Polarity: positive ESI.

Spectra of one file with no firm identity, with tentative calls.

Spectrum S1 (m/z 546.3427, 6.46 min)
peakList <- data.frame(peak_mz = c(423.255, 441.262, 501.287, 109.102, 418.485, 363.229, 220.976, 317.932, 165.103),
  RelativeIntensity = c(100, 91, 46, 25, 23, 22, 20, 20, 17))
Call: Losses from the precursor: C2H7N to 501.287. By mass alone: 165.103 C9H13N2O+, 109.102 C8H13+. No formula scored well. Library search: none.

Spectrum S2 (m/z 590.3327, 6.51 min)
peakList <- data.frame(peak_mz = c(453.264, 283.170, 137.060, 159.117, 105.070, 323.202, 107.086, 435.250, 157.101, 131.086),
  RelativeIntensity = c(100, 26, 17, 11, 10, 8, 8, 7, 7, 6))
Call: Formula candidates: C32H48NO9+ (score 0.65, explains 75%). Assuming C32H48NO9+: main product ions: 453.264 C28H37O5+, 323.202 C22H27O2+, 283.170 C19H23O2+, 159.117 C12H15+, 157.101 C12H13+, 137.060 C8H9O2+, 131.086 C10H11+, 107.086 C8H11+, 105.070 C8H9+. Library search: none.

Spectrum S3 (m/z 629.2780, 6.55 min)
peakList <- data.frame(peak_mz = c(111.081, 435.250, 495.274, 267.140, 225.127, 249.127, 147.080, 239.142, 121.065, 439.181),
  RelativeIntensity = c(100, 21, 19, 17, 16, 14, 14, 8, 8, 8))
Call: By mass alone: 147.080 C10H11O+, 121.065 C8H9O+, 111.081 C7H11O+. No formula scored well. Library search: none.
